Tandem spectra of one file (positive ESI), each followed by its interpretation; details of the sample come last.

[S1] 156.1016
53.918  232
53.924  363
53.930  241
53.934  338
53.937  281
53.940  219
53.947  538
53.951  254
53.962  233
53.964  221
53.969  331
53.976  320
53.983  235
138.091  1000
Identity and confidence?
The ion is C8H14NO2+. Some main peaks are unassigned, so the spectrum may be mixed. RT 4.6 min.

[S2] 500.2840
192.216  102
253.194  659 = C19H25+
262.846  84
271.205  1000 = C19H27O+
289.215  871 = C19H29O2+
307.227  113 = C19H31O3+ (C6H11NO6 lost)
324.252  83 = C19H34NO3+ (C6H8O6 lost)
341.387  321
343.308  101
429.226  464 = C25H33O6+ (H9NO3 lost)
447.237  229 = C25H35O7+ (2 H2O + NH3 lost)
465.249  113 = C25H37O8+ (H2O + NH3 lost)
467.276  192
474.930  69
Best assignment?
C25H42NO9+; most likely C25H38O9 as [M+NH4]+. No structure assigned. Likely class: Steroids and steroid derivatives. RT 7.8 min.
Ranked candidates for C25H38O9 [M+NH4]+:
  11-beta-hydroxyandrosterone-3-glucuronide, CC12CC(O)C3C(CCC4CC(OC5OC(C(=O)O)C(O)C(O)C5O)CCC43C)C1CCC2=O: 37%
  CC12CCC3C(CCC4CC(OC5OC(C(=O)O)C(O)C(O)C5O)CC(O)C43C)C1CCC2=O: 5%
  CC12CC(O)C3C(CCC4CC(OC(=O)C(O)C(O)C(O)C(O)C=O)CCC43C)C1CCC2=O: 5%
  none of these: 53%

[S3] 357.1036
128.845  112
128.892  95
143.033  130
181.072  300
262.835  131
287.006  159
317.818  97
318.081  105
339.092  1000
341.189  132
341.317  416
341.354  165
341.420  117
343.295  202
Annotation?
Tentative composition C23H18O2P+. Some main peaks are unassigned, so the spectrum may be mixed. RT 2.3 min.

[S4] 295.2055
92.120  173
128.860  128
143.013  125
183.116  98 = C14H15+ (C7H12O lost)
192.228  152
192.248  121
213.127  249 = C15H17O+ (C6H10 lost)
235.144  104
251.179  164 = C19H23+ (C2H4O lost)
253.193  122
262.845  134
267.174  108 = C19H23O+ (C2H4 lost)
267.210  219 = C20H27+ (CO lost)
277.195  1000 = C21H25+ (H2O lost)
What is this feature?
Tentative composition C21H27O+. RT 7.2 min.

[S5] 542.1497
143.031  48
170.974  50
262.842  75
318.159  53
341.361  193
343.303  83
348.926  51
349.091  1000 = C17H17O8+ (C6H11NO6 lost)
467.270  138
474.920  73
525.126  61
Best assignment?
C23H28NO14+; most likely C23H24O14 as [M+NH4]+. No structure assigned. RT 5.5 min.

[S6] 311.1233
101.933  50
101.949  55
128.836  53
128.847  86
136.075  132 = C8H10NO+ (C6H9NO5 lost)
143.036  143 = C9H5NO+•
165.054  322 = C9H9O3+ (C5H10N2O3 lost)
168.214  75
182.081  1000 = C9H12NO3+ (C5H7NO3 lost)
191.770  95
201.073  50
262.833  135
294.100  63
307.685  76
What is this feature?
Tentatively Glutamyltyrosine, NC(CCC(=O)NC(Cc1ccc(O)cc1)C(=O)O)C(=O)O or a related isomer (C14H18N2O6, [M+H]+). Likely class: Carboxylic acids and derivatives. A better scan would help confirm this. RT 2.3 min.
Ranked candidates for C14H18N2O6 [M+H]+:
  Glutamyltyrosine, NC(CCC(=O)NC(Cc1ccc(O)cc1)C(=O)O)C(=O)O: 39%
  alpha-Glutamyl-Tyrosine, NC(CCC(=O)O)C(=O)NC(Cc1ccc(O)cc1)C(=O)O: 13%
  none of these: 48%

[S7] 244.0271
70.921  49
143.002  54
143.037  50
164.070  1000 = C9H10NO2+ (SO3 lost)
Best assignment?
C9H10NO5S+; most likely C9H9NO5S as [M+H]+. No structure assigned. RT 3.7 min.

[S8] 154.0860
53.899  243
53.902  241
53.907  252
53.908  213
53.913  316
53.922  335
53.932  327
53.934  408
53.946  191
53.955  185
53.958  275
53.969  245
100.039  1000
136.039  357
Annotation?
The ion is C8H12NO2+. Some main peaks are unassigned, so the spectrum may be mixed. RT 4.3 min.

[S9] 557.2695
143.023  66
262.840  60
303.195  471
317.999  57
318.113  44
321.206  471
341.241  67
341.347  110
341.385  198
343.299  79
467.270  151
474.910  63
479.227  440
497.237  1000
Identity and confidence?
Formula candidates: C26H41N2O11+ (59% of fragment height). RT 6.9 min.

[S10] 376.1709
217.081  167 = C8H13N2O5+ (C7H13NO3 lost)
228.051  67
245.076  1000 = C9H13N2O6+ (C6H13NO2 lost)
310.184  51
330.164  45 = C14H24N3O6+ (CH2O2 lost)
340.149  87 = C15H22N3O6+ (2 H2O lost)
341.359  128
358.160  421 = C15H24N3O7+ (H2O lost)
Identity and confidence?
C15H26N3O8+; most likely C15H25N3O8 as [M+H]+. No structure assigned. RT 4.1 min.
Ranked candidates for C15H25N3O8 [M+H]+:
  CC(C)CC(NC(=O)C(CC(C(=O)O)C(=O)O)NC(=O)C(C)N)C(=O)O (in silico): 8%
  Glu-Asp-Ile, CCC(C)C(NC(=O)C(CC(=O)O)NC(=O)C(N)CCC(=O)O)C(=O)O: 6%
  CC(C)CC(NC(=O)C(C)NC(=O)C(N)CC(C(=O)O)C(=O)O)C(=O)O (in silico): 3%
  none of these: 83%

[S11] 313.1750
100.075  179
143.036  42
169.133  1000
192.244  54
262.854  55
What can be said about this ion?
Formula candidates: C15H25N2O5+ (49% of fragment height). RT 1.6 min.

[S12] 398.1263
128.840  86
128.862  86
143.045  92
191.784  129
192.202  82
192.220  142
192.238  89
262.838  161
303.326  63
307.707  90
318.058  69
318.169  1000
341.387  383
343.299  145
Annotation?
Losses from the precursor: SO3 to 318.169. RT 7.1 min.

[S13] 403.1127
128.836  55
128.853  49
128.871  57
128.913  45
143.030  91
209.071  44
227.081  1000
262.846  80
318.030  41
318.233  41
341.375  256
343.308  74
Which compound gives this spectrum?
Losses from the precursor: C6H8O6 to 227.081. Formula candidates: C19H19N2O8+ (29% of fragment height). RT 5.2 min.

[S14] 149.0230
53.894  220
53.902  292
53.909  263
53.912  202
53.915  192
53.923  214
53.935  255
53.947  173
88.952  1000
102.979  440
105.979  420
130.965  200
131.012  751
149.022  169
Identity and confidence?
Tentative composition C8H5O3+. Some main peaks are unassigned, so the spectrum may be mixed. RT 0.8 min.

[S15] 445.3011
187.144  47 = C9H19N2O2+
213.159  78 = C11H21N2O2+
215.139  65 = C10H19N2O3+
233.149  962 = C10H21N2O4+
314.207  276 = C15H28N3O4+ (C6H13NO2 lost)
341.333  82
409.282  42
427.290  1000 = C21H39N4O5+ (H2O lost)
429.088  110
Annotation?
Tentative composition C21H41N4O6+. RT 5.7 min.

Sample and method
Sample origin: Homo sapiens
Acquired on: LTQ Orbitrap
Time: 0 min
Treatment: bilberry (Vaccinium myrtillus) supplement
Method: positive ionization, DDA, LTQ Orbitrap
Material: urine
Study: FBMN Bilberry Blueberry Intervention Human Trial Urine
